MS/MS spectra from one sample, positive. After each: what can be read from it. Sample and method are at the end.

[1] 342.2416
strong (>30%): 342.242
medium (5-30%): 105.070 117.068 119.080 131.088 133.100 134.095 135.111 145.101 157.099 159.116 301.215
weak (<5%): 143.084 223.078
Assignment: The ion is C22H32NO2+. Eluted at 420 s.

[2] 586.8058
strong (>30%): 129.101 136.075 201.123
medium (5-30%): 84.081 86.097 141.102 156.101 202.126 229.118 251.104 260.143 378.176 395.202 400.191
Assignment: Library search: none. No formula scored well. Fragments with one fitting formula: 141.102 C7H13N2O+, 86.097 C5H12N+, 84.081 C5H10N+. Eluted at 305 s.

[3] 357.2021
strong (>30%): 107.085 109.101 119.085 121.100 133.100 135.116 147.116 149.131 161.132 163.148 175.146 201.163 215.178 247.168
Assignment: C20H30NaO4+; most likely C20H30O4 as [M+Na]+. No structure assigned. (p = 0.77). Eluted at 384 s.
Annotated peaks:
- m/z 107.085 C8H11+
- m/z 109.101 C8H13+
- m/z 119.085 C9H11+
- m/z 121.100 C9H13+
- m/z 133.100 C10H13+
- m/z 135.116 C10H15+
- m/z 147.116 C11H15+
- m/z 149.131 C11H17+
- m/z 161.132 C12H17+
- m/z 163.148 C12H19+
- m/z 175.146 C13H19+
- m/z 201.163 C15H21+
- m/z 215.178 C16H23+
- m/z 247.168 C16H23O2+

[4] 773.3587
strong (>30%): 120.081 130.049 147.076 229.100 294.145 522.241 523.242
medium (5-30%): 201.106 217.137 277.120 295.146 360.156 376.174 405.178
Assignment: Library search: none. No formula scored well. Fragments with one fitting formula: 130.049 C5H8NO3+. Eluted at 322 s.

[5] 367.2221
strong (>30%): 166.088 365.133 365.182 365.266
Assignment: Best ion formula, uncertain: C22H32NaO3+. This scan alone may not settle the call. Some main peaks are unassigned, so the spectrum may be mixed. Eluted at 436 s.

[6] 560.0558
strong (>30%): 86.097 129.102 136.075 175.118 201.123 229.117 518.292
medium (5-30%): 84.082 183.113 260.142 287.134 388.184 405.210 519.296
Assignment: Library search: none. No formula scored well. Fragments with one fitting formula: 86.097 C5H12N+. Eluted at 308 s.

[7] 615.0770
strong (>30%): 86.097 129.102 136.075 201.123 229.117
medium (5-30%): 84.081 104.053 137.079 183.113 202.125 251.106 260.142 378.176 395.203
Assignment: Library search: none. No formula scored well. Fragments with one fitting formula: 86.097 C5H12N+, 84.081 C5H10N+. Eluted at 308 s.

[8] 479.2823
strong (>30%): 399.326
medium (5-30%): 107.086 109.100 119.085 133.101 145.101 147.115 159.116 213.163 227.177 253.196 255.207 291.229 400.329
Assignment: C27H43O5S+; most likely C27H46O7S as [M+H-2H2O]+. No structure assigned. (p = 0.81). Eluted at 325 s.
Annotated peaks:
- m/z 107.086 C8H11+
- m/z 119.085 C9H11+
- m/z 133.101 C10H13+
- m/z 145.101 C11H13+
- m/z 159.116 C12H15+
- m/z 213.163 C16H21+
- m/z 227.177 C17H23+
- m/z 253.196 C19H25+
- m/z 399.326 C27H43O2+ (loss of SO3)

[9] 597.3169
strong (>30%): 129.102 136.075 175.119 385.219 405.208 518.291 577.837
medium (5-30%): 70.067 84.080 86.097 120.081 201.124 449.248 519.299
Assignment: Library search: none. No formula scored well. Fragments with one fitting formula: 86.097 C5H12N+, 84.080 C5H10N+. Eluted at 304 s.

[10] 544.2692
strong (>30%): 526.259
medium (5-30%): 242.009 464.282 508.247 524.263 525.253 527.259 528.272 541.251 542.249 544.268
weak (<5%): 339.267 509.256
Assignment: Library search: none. No formula scored well. Losses from the precursor: H2O to 526.259, 2 H2O to 508.247. Eluted at 319 s.

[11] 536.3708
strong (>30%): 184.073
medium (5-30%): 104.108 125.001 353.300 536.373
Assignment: A weak lead: LPC 19:1, C27H54NO7P, [M+H]+. This scan alone may not settle the call. (p = 0.61). Eluted at 449 s.
Annotated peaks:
- m/z 184.073 C5H15NO4P+
- m/z 536.373 C27H55NO7P+ precursor

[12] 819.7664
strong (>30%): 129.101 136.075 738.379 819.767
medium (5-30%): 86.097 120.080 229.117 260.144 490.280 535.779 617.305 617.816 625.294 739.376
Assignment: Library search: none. No formula scored well. Fragments with one fitting formula: 86.097 C5H12N+. Eluted at 309 s.

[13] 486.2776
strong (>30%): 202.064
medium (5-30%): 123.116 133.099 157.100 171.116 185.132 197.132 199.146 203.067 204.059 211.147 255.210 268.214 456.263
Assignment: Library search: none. No formula scored well. Fragments with one fitting formula: 171.116 C13H15+, 123.116 C9H15+. Eluted at 334 s.

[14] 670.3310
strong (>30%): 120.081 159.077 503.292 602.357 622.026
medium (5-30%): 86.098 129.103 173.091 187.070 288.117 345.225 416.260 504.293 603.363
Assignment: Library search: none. No formula scored well. Fragments with one fitting formula: 173.091 C7H13N2O3+. Eluted at 355 s.

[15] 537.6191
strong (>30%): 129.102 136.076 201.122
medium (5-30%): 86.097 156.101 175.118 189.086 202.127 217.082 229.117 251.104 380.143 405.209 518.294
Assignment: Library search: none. No formula scored well. Fragments with one fitting formula: 86.097 C5H12N+. Eluted at 309 s.

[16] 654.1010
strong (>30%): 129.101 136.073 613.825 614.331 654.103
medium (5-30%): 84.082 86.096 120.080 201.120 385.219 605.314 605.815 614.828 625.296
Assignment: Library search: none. No formula scored well. Fragments with one fitting formula: 86.096 C5H12N+. Eluted at 303 s.

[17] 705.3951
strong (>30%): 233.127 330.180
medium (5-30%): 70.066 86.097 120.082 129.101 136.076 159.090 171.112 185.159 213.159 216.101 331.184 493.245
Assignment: Best ion formula, uncertain: C38H53N6O7+. (p = 0.56). Eluted at 297 s.
Annotated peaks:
- m/z 70.066 C4H8N+
- m/z 86.097 C5H12N+
- m/z 136.076 C8H10NO+
- m/z 159.090 C10H11N2+
- m/z 171.112 C8H15N2O2+
- m/z 213.159 C11H21N2O2+
- m/z 216.101 C13H14NO2+
- m/z 233.127 C13H17N2O2+
- m/z 330.180 C18H24N3O3+
- m/z 493.245 C27H33N4O5+

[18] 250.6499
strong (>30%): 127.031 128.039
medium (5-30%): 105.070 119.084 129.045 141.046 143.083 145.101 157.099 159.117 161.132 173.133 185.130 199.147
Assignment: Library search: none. No formula scored well. Eluted at 337 s.

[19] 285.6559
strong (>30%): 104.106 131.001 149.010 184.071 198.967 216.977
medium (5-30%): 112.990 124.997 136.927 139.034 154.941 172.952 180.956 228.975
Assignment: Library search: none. No formula scored well. Eluted at 422 s.

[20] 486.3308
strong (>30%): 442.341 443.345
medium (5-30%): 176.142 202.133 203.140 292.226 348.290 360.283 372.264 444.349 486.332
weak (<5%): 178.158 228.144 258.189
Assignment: Best ion formula, uncertain: C28H44N3O4+. (p = 0.61). Eluted at 372 s.
Annotated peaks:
- m/z 176.142 C12H18N+
- m/z 178.158 C12H20N+
- m/z 202.133 C12H16N3+
- m/z 203.140 C9H19N2O3+
- m/z 292.226 C18H30NO2+
- m/z 348.290 C22H38NO2+
- m/z 360.283 C18H38N3O4+
- m/z 372.264 C22H34N3O2+
- m/z 442.341 C27H44N3O2+ (loss of CO2)
- m/z 486.332 C28H44N3O4+ precursor

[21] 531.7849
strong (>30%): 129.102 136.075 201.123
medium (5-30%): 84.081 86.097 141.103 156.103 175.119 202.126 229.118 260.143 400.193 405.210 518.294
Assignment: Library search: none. No formula scored well. Fragments with one fitting formula: 141.103 C7H13N2O+, 86.097 C5H12N+, 84.081 C5H10N+. Eluted at 306 s.

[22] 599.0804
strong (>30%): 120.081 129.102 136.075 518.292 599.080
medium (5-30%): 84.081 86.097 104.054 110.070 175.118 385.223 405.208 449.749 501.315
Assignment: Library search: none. No formula scored well. Fragments with one fitting formula: 110.070 C5H8N3+, 84.081 C5H10N+. Eluted at 303 s.

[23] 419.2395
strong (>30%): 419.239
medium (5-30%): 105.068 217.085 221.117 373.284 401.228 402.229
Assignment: Best ion formula, uncertain: C22H36NaO6+. (p = 0.72). Eluted at 339 s.
Annotated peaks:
- m/z 217.085 C13H13O3+
- m/z 221.117 C13H17O3+
- m/z 401.228 C22H34NaO5+ (loss of H2O)
- m/z 419.239 C22H36NaO6+ precursor
Chance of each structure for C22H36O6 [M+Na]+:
- 16% COCCCCC(C)C(O)C=CC1C(O)CC(=O)C1CC=CCCCC(=O)O
- 9% 16,16-dimethyl-6-keto Prostaglandin E1, CCCCC(C)(C)C(O)C=CC1C(O)CC(=O)C1CC(=O)CCCCC(=O)O
- 75% something else

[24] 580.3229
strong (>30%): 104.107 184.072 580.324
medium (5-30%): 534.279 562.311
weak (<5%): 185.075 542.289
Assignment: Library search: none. No formula scored well. Losses from the precursor: C2H6O to 534.279. Fragments with one fitting formula: 104.107 C5H14NO+. Eluted at 336 s.

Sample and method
Source given for the study: food metagenome
Mass spectrometer: maXis
This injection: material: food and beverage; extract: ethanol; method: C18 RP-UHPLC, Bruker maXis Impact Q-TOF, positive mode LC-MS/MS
Data set: Global Foodomics dataset 3500
